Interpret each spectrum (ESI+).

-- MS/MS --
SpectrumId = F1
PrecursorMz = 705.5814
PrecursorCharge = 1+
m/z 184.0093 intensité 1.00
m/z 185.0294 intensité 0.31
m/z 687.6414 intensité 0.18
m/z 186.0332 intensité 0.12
Ion formula probably C39H80N2O6P+. The selected precursor is its M+2 isotope peak. Elutes at 48.7 min.

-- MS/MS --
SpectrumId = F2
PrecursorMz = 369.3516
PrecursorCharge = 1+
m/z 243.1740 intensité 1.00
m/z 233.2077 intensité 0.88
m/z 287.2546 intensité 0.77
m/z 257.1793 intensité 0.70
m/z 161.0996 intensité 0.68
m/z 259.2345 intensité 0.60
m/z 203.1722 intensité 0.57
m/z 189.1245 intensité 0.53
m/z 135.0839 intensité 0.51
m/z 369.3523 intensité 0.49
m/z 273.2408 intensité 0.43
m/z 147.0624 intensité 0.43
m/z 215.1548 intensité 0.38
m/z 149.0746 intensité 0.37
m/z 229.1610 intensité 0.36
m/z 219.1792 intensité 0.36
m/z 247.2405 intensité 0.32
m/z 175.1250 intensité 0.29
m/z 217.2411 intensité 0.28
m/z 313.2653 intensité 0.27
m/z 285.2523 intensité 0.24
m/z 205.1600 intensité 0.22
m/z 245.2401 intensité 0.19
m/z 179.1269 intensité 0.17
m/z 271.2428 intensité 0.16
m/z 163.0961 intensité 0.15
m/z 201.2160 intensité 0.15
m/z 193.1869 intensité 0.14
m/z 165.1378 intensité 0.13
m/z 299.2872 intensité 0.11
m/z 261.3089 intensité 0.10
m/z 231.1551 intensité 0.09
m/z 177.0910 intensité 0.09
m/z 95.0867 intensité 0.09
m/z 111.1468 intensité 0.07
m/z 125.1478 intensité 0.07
Ion formula C27H45+; adduct and structure open. This scan alone may not settle the call. Much of the strong signal is not assigned to this ion. Elutes at 49.1 min.

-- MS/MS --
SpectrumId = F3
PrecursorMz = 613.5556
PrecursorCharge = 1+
m/z 91.0544 intensité 1.00 (C7H7+)
m/z 93.0699 intensité 0.77 (C7H9+)
m/z 119.0856 intensité 0.72 (C9H11+)
m/z 501.2444 intensité 0.66
m/z 95.0856 intensité 0.64 (C7H11+)
m/z 133.1008 intensité 0.60 (C10H13+)
m/z 105.0700 intensité 0.55 (C8H9+)
m/z 121.1012 intensité 0.40 (C9H13+)
m/z 521.5108 intensité 0.38
m/z 109.1015 intensité 0.35 (C8H13+)
m/z 500.2437 intensité 0.34
m/z 107.0857 intensité 0.33 (C8H11+)
m/z 147.1166 intensité 0.32 (C11H15+)
m/z 445.1829 intensité 0.32
m/z 97.1011 intensité 0.27 (C7H13+)
m/z 145.1010 intensité 0.27 (C11H13+)
m/z 444.1753 intensité 0.27
m/z 520.5079 intensité 0.25
m/z 131.0854 intensité 0.25 (C10H11+)
m/z 161.1320 intensité 0.23 (C12H17+)
m/z 135.1166 intensité 0.23 (C10H15+)
m/z 117.0699 intensité 0.22 (C9H9+)
m/z 287.2365 intensité 0.22 (C20H31O+)
m/z 203.1794 intensité 0.20 (C15H23+)
m/z 171.1174 intensité 0.15 (C13H15+)
m/z 535.4738 intensité 0.14
m/z 578.8292 intensité 0.14
m/z 143.0853 intensité 0.12 (C11H11+)
m/z 335.9406 intensité 0.12
m/z 143.8995 intensité 0.12
m/z 544.5258 intensité 0.11
m/z 267.2062 intensité 0.11
m/z 325.3133 intensité 0.10
Ion formula probably C41H73O3+. Elutes at 49.2 min.
Structure candidates for C41H72O3 [M+H]+, most likely first: 0.09 CCCCCC=CCC=CCC=CCC=CCCCC(=O)OC(=O)CCCCCCCCCCCCCCCCCCCC (in silico) | 0.03 CCCCCC=CCC=CCC=CCC=CCCCC(=O)OCC(=O)CCCCCCCCCCCCCCCCCCC (in silico) | 0.03 CCCCCC=CCC=CCC=CCC=CCCCC(=O)OCCCCCCCCCCCCCCCCCCCCC=O (in silico) | 0.85 something else

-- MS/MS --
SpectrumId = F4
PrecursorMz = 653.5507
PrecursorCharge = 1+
m/z 341.3044 intensité 1.00 (C21H41O3+)
m/z 369.2681 intensité 0.34
m/z 295.2440 intensité 0.16
m/z 203.1365 intensité 0.11
m/z 185.0112 intensité 0.10
m/z 267.2561 intensité 0.10
m/z 215.2153 intensité 0.09
m/z 171.0511 intensité 0.09
m/z 255.2138 intensité 0.08
m/z 213.1316 intensité 0.07
m/z 211.1781 intensité 0.07
m/z 199.1575 intensité 0.07
m/z 201.1068 intensité 0.07
m/z 169.1567 intensité 0.07
m/z 159.1322 intensité 0.06
m/z 157.1296 intensité 0.06
m/z 197.1381 intensité 0.06
m/z 224.9884 intensité 0.06
m/z 249.2833 intensité 0.06
m/z 313.1674 intensité 0.06
m/z 183.1050 intensité 0.06
m/z 351.3547 intensité 0.05
m/z 395.3654 intensité 0.05 (C29H47+)
m/z 343.3078 intensité 0.05
m/z 342.3606 intensité 0.05
m/z 145.1353 intensité 0.05
m/z 241.2038 intensité 0.05
m/z 141.0730 intensité 0.05
m/z 181.1607 intensité 0.05
m/z 173.1350 intensité 0.05
m/z 239.1935 intensité 0.05
m/z 217.1354 intensité 0.05
m/z 257.1889 intensité 0.04 (C18H25O+)
m/z 333.2776 intensité 0.04 (C22H37O2+)
m/z 207.0594 intensité 0.04
m/z 243.2350 intensité 0.04
Ion formula C43H73O4+; adduct and structure open. This scan alone may not settle the call. Elutes at 48.7 min.

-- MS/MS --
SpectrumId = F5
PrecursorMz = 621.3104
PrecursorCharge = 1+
m/z 104.1070 intensité 1.00
m/z 621.3092 intensité 0.77 (C33H51O7P2+ precursor)
m/z 433.1544 intensité 0.28 (C19H31O7P2+)
m/z 184.0730 intensité 0.22 (C9H12O4+•)
m/z 509.1854 intensité 0.20 (C25H35O7P2+)
m/z 271.2052 intensité 0.17 (C19H27O+)
m/z 279.1144 intensité 0.16 (C15H20O3P+)
m/z 105.1103 intensité 0.15
m/z 453.1216 intensité 0.14 (C21H27O7P2+)
m/z 223.0513 intensité 0.12 (C11H12O3P+)
m/z 335.1783 intensité 0.08
m/z 215.1429 intensité 0.07 (C15H19O+)
m/z 243.1743 intensité 0.05 (C17H23O+)
m/z 125.0001 intensité 0.04 (C2H6O4P+)
m/z 147.1172 intensité 0.04
m/z 244.9954 intensité 0.03
m/z 159.0804 intensité 0.03
m/z 377.0925 intensité 0.03
m/z 321.0280 intensité 0.02
m/z 213.1631 intensité 0.02
Likely formula C33H50O7P2 ([M+H]+, ion C33H51O7P2+). Elutes at 49.1 min.

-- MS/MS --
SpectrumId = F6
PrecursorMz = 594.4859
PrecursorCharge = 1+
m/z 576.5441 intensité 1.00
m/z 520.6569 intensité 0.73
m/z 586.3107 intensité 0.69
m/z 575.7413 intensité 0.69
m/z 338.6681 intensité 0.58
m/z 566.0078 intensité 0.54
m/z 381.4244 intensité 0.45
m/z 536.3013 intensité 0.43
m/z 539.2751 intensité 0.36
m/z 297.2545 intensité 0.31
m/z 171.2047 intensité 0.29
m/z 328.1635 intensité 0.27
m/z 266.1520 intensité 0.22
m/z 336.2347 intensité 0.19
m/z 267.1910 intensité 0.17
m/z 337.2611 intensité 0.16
Ion formula C32H69NO6P+; adduct and structure open. This scan alone may not settle the call. Elutes at 49.2 min.

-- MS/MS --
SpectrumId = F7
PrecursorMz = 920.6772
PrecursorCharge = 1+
m/z 264.2681 intensité 1.00 (C18H34N+)
m/z 520.5074 intensité 0.30 (C34H66NO2+)
m/z 282.2791 intensité 0.14 (C18H36NO+)
m/z 252.2677 intensité 0.07 (C17H34N+)
m/z 502.4966 intensité 0.07
m/z 490.4973 intensité 0.04 (C33H64NO+)
m/z 504.5148 intensité 0.03
Likely formula C48H90N2O13 ([M+NH4]+, ion C48H94N3O13+). Elutes at 48.0 min.
Structure candidates for C48H90N2O13 [M+NH4]+, most likely first: 0.09 CCCCCCCCCCCCCC=CC(O)C(COC1OC(CO)C(OC2OC(CO)C(O)C(O)C2NC(C)=O)C(O)C1O)NC(=O)CCCCCCCCCCCCCCC (in silico) | 0.03 CCCCCCCCCCCCCC=CC(O)C(COC1OC(CO)C(OC2OC(CO)C(O)C(O)C2O)C(O)C1NC(C)=O)NC(=O)CCCCCCCCCCCCCCC | 0.88 something else

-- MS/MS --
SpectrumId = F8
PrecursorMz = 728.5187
m/z 146.9818 intensité 1.00 (C2H5NaO4P+)
m/z 545.4533 intensité 0.79
m/z 669.4456 intensité 0.52 (C35H67NaO8P+)
m/z 523.4720 intensité 0.47
m/z 184.0731 intensité 0.38
m/z 728.5190 intensité 0.30 (C38H76NNaO8P+ precursor)
m/z 544.4971 intensité 0.06
m/z 668.4879 intensité 0.05
m/z 441.2372 intensité 0.03
m/z 413.2063 intensité 0.02
Likely formula C38H76NO8P ([M+Na]+, ion C38H76NNaO8P+). Class: Glycerophospholipids. Elutes at 49.5 min.

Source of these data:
Species: Homo sapiens
Mass spectrometer: LTQ Orbitrap Velos
Study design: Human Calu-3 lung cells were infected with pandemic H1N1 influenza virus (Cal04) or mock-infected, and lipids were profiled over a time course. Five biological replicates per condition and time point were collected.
Run details: extract: MPLEx chloroform/methanol, organic phase (lipids); method: lipidomics LC-MS/MS, positive mode, C18 column, LTQ Orbitrap Velos; time: 7 h; strain: Calu-3; material: cultured lung cells, lipid extract; treatment: mock infection
Project: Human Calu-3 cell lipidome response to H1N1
